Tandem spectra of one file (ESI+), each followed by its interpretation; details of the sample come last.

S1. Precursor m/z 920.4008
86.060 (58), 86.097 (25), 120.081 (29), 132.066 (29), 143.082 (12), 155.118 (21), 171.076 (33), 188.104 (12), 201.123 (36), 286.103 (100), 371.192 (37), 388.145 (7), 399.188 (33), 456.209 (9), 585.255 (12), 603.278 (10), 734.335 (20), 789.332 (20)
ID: Low-mass fragments fit 171.076 C7H11N2O3+, 120.081 C8H10N+, 86.060 C4H8NO+. RT = 140 s

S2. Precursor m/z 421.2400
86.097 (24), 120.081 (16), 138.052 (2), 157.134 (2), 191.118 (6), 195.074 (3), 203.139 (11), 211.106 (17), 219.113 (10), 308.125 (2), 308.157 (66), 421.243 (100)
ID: Low-mass fragments fit 120.081 C8H10N+, 86.097 C5H12N+. RT = 145 s

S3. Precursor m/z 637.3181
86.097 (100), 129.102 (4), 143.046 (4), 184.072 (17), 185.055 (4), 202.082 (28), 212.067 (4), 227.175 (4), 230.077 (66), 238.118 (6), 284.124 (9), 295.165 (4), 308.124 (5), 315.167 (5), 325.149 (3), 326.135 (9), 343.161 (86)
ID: Ion C29H45N6O10+, likely [M+H]+ of C29H44N6O10; structure open. Estimated probability 0.88. RT = 146 s

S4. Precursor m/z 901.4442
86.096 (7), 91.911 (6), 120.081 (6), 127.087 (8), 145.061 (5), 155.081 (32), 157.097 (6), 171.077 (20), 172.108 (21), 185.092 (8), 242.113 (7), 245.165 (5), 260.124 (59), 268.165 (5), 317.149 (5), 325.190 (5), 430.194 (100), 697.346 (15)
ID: Low-mass fragments fit 172.108 C7H14N3O2+, 171.077 C7H11N2O3+, 155.081 C7H11N2O2+. RT = 152 s

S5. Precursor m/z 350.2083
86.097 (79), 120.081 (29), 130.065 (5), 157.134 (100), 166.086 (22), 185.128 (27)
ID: [M+H]+ of C18H27N3O4; probably Ile-Ala-Phe, CCC(C)C(N)C(=O)NC(C)C(=O)NC(Cc1ccccc1)C(=O)O or a near isomer. Estimated probability 0.72. RT = 154 s.
Structure candidates for C18H27N3O4 [M+H]+, most likely first: Ile-Ala-Phe, CCC(C)C(N)C(=O)NC(C)C(=O)NC(Cc1ccccc1)C(=O)O (72%) | Leu-Ala-Phe, CC(C)CC(N)C(=O)NC(C)C(=O)NC(Cc1ccccc1)C(=O)O (6%) | none of these (22%)

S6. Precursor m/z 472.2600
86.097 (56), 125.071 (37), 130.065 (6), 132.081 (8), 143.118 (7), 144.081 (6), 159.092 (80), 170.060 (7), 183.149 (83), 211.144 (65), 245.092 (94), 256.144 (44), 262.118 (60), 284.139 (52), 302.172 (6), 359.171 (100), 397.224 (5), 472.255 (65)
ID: Low-mass fragments fit 159.092 C10H11N2+, 125.071 C6H9N2O+, 86.097 C5H12N+. RT = 156 s

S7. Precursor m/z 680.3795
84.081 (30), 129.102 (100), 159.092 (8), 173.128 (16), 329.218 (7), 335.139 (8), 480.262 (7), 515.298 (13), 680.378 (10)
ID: Low-mass fragments fit 173.128 C8H17N2O2+, 129.102 C6H13N2O+, 84.081 C5H10N+. RT = 163 s

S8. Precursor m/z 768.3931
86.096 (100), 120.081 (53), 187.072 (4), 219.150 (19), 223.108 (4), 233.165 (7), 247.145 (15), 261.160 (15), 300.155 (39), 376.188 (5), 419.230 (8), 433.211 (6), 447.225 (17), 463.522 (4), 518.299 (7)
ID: Low-mass fragments fit 120.081 C8H10N+, 86.096 C5H12N+. RT = 194 s

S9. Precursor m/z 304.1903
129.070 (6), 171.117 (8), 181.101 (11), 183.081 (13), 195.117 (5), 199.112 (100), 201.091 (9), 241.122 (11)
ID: Tentative formulas, best first: C18H26NO3+ 0.87. The first would be C18H25NO3 as [M+H]+. Low-mass fragments fit 171.117 C13H15+, 129.070 C10H9+. RT = 252 s

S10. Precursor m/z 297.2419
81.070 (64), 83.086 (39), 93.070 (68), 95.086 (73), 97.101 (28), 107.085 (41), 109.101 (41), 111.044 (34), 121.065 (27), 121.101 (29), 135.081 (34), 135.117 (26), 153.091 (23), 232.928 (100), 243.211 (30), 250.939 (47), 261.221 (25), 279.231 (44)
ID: Main product ions: 95.086 C7H11+, 93.070 C7H9+, 81.070 C6H9+. The ion is C18H33O3+. Estimated probability 1.00. RT = 282 s

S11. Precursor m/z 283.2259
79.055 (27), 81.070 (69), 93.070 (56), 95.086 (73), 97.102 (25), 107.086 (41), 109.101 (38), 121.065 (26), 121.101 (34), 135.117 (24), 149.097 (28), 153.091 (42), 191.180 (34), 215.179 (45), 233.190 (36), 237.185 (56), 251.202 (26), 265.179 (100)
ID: Ion formula probably C17H31O3+. Estimated probability 0.78. RT = 286 s

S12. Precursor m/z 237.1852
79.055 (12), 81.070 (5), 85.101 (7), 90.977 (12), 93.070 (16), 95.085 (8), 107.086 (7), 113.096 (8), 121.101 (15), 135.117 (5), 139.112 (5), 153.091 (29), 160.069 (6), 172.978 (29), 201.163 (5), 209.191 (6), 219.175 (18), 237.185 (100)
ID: Main product ions: 219.175 C15H23O+, 153.091 C9H13O2+, 121.101 C9H13+, 95.085 C7H11+, 93.070 C7H9+, 79.055 C6H7+. The ion is C15H25O2+. Estimated probability 1.00. RT = 291 s

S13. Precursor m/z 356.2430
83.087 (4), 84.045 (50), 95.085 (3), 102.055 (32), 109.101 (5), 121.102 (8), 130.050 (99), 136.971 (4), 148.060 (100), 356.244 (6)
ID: Main product ions: 148.060 C5H10NO4+, 130.050 C5H8NO3+, 102.055 C4H8NO2+, 84.045 C4H6NO+. Tentatively the lipid FA 14:1 amide of glutamic acid (C19H33NO5, [M+H]+). Estimated probability 0.68. RT = 300 s

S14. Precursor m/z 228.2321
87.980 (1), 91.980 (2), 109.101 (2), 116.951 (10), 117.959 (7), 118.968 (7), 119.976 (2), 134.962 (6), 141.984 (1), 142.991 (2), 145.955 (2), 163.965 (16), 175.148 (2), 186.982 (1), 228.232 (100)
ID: Ion formula probably C14H30NO+. The call may need more than this one scan. RT = 321 s

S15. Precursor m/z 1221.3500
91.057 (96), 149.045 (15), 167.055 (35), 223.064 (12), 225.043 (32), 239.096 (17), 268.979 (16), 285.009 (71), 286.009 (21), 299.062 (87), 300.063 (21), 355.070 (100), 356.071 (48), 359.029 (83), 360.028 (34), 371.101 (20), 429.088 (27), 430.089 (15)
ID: Reads as siloxane background ion. Estimated probability 0.95. RT = 418 s

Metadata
Organism: Pseudomonas sp. 1606
Mass spectrometer: Q Exactive
Preparation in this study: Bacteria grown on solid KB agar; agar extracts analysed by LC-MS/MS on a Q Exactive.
Time: 48 h
Data set: Pseud Bac interaction
Tags: Bacterial interactions
